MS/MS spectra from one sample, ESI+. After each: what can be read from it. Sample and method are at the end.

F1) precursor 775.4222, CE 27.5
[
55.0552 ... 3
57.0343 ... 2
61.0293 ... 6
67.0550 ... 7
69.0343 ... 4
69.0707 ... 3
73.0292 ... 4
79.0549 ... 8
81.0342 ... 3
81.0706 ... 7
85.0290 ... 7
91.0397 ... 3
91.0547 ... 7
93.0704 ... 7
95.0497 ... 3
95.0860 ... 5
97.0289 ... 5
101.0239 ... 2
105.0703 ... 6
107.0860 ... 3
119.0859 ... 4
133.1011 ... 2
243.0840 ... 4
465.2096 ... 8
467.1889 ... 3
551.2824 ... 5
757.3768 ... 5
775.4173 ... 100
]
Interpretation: Fragments with one fitting formula: 133.1011 C10H13+, 119.0859 C9H11+, 107.0860 C8H11+, 105.0703 C8H9+, 101.0239 C4H5O3+, 97.0289 C5H5O2+, 95.0860 C7H11+, 95.0497 C6H7O+, 93.0704 C7H9+, 91.0547 C7H7+, 91.0397 C3H7O3+, 85.0290 C4H5O2+, 81.0706 C6H9+, 81.0342 C5H5O+, 79.0549 C6H7+, 73.0292 C3H5O2+. Commonly read as 91.0547 (benzyl or tropylium), though other structures fit.

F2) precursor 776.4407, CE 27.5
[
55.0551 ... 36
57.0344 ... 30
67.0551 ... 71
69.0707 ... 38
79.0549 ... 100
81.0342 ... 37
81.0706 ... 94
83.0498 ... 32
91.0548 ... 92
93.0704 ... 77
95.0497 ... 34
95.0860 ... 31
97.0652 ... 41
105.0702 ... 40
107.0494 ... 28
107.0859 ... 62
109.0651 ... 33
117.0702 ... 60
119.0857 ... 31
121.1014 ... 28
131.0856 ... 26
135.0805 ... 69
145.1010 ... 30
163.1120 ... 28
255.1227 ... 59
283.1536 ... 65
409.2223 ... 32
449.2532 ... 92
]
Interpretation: Fragments with one fitting formula: 163.1120 C11H15O+, 145.1010 C11H13+, 135.0805 C9H11O+, 131.0856 C10H11+, 121.1014 C9H13+, 119.0857 C9H11+, 117.0702 C9H9+, 109.0651 C7H9O+, 107.0859 C8H11+, 107.0494 C7H7O+, 105.0702 C8H9+, 97.0652 C6H9O+, 95.0860 C7H11+, 95.0497 C6H7O+, 93.0704 C7H9+, 91.0548 C7H7+, 83.0498 C5H7O+, 81.0706 C6H9+, 81.0342 C5H5O+, 79.0549 C6H7+. Commonly read as 91.0548 (benzyl or tropylium), though other structures fit.

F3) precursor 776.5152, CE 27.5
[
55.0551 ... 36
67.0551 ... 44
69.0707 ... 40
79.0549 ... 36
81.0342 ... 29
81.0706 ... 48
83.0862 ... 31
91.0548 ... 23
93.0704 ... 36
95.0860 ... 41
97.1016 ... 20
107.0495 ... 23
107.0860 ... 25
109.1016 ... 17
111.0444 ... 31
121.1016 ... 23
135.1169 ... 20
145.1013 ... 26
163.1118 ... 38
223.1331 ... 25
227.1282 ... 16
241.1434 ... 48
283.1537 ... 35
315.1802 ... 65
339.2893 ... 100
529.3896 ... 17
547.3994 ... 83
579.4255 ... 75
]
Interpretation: Fragments with one fitting formula: 163.1118 C11H15O+, 145.1013 C11H13+, 135.1169 C10H15+, 121.1016 C9H13+, 111.0444 C6H7O2+, 109.1016 C8H13+, 107.0860 C8H11+, 107.0495 C7H7O+, 97.1016 C7H13+, 95.0860 C7H11+, 93.0704 C7H9+, 91.0548 C7H7+, 83.0862 C6H11+, 81.0706 C6H9+, 81.0342 C5H5O+, 79.0549 C6H7+. Commonly read as 91.0548 (benzyl or tropylium), though other structures fit.

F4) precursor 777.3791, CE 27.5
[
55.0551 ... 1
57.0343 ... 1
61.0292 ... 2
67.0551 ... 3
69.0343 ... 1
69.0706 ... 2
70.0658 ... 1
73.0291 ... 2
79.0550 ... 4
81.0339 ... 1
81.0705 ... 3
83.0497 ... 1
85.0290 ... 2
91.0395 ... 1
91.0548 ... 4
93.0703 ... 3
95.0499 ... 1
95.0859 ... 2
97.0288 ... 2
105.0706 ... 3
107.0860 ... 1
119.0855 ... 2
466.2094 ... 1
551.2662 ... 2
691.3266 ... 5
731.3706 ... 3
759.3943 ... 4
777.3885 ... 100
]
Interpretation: Fragments with one fitting formula: 119.0855 C9H11+, 107.0860 C8H11+, 105.0706 C8H9+, 97.0288 C5H5O2+, 95.0859 C7H11+, 95.0499 C6H7O+, 93.0703 C7H9+, 91.0548 C7H7+, 91.0395 C3H7O3+, 85.0290 C4H5O2+, 83.0497 C5H7O+, 81.0705 C6H9+, 81.0339 C5H5O+, 79.0550 C6H7+, 73.0291 C3H5O2+, 70.0658 C4H8N+, 69.0706 C5H9+. Commonly read as 91.0548 (benzyl or tropylium), 70.0658 (proline immonium), though other structures fit.

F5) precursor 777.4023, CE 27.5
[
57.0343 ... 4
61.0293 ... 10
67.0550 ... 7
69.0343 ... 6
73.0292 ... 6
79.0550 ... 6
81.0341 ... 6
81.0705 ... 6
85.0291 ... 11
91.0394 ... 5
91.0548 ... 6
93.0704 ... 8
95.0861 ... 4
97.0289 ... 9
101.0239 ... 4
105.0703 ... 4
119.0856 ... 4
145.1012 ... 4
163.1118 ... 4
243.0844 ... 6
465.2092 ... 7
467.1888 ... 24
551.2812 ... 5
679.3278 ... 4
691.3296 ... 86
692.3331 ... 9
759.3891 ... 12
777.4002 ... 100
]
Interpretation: Fragments with one fitting formula: 163.1118 C11H15O+, 97.0289 C5H5O2+, 95.0861 C7H11+, 93.0704 C7H9+, 91.0548 C7H7+, 91.0394 C3H7O3+, 85.0291 C4H5O2+, 81.0705 C6H9+, 81.0341 C5H5O+, 79.0550 C6H7+.

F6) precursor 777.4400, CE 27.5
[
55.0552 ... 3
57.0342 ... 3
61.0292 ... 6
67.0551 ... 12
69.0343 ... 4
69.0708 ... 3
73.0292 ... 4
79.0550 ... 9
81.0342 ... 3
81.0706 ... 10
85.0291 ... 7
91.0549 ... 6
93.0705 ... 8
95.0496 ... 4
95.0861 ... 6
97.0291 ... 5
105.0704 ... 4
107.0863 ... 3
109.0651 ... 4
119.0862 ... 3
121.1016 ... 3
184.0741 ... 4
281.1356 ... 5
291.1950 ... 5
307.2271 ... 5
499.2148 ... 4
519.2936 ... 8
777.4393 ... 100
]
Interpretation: Fragments with one fitting formula: 121.1016 C9H13+, 119.0862 C9H11+, 109.0651 C7H9O+, 107.0863 C8H11+, 105.0704 C8H9+, 97.0291 C5H5O2+, 95.0861 C7H11+, 95.0496 C6H7O+, 93.0705 C7H9+, 91.0549 C7H7+, 85.0291 C4H5O2+, 81.0706 C6H9+, 81.0342 C5H5O+, 79.0550 C6H7+. Commonly read as 91.0549 (benzyl or tropylium), though other structures fit.

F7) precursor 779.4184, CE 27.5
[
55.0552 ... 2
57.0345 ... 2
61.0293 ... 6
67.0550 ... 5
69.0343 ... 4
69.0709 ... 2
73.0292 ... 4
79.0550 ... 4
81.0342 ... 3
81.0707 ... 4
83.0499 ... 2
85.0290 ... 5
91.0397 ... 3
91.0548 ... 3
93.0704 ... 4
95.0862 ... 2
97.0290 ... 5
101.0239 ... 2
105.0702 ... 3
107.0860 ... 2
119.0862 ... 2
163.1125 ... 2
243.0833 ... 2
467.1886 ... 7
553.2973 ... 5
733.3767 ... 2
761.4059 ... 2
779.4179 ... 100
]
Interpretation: Losses from the precursor: C2H6O to 733.3767. Fragments with one fitting formula: 163.1125 C11H15O+, 119.0862 C9H11+, 107.0860 C8H11+, 105.0702 C8H9+, 101.0239 C4H5O3+, 97.0290 C5H5O2+, 95.0862 C7H11+, 93.0704 C7H9+, 91.0548 C7H7+, 91.0397 C3H7O3+, 85.0290 C4H5O2+, 83.0499 C5H7O+, 81.0342 C5H5O+, 73.0292 C3H5O2+. Commonly read as 91.0548 (benzyl or tropylium), though other structures fit.

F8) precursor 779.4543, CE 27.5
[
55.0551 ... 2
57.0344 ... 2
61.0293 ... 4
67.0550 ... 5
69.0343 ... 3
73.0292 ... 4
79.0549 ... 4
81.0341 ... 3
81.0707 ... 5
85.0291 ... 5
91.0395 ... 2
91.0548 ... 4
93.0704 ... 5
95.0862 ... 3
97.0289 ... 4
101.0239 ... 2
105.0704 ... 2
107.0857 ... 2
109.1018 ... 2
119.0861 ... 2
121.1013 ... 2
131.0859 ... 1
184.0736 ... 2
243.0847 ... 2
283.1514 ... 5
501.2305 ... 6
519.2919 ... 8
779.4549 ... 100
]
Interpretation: C40H68NaO13+; most likely C40H68O13 as [M+Na]+. No structure assigned.
Assigned peaks: 55.0551: C4H7+ | 57.0344: C3H5O+ | 61.0293: C2H5O2+ | 67.0550: C5H7+ | 69.0343: C4H5O+ | 73.0292: C3H5O2+ | 79.0549: C6H7+ | 81.0341: C5H5O+ | 81.0707: C6H9+ | 85.0291: C4H5O2+ | 91.0395: C3H7O3+ | 91.0548: C7H7+ | 93.0704: C7H9+ | 95.0862: C7H11+ | 97.0289: C5H5O2+ | 101.0239: C4H5O3+ | 105.0704: C8H9+ | 107.0857: C8H11+ | 109.1018: C8H13+ | 119.0861: C9H11+ | 121.1013: C9H13+ | 131.0859: C10H11+ | 184.0736: C9H12O4+• | 243.0847: C9H16NaO6+ | 283.1514: C13H24NaO5+ | 501.2305: C22H38NaO11+ | 779.4549: C40H68NaO13+ precursor

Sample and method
Species named by the depositors: Lygodium japonicum
Mass spectrometer: Q Exactive
Dataset: Reference metabolome of Lygodium japonicum, several tissues, redundant spectra removed
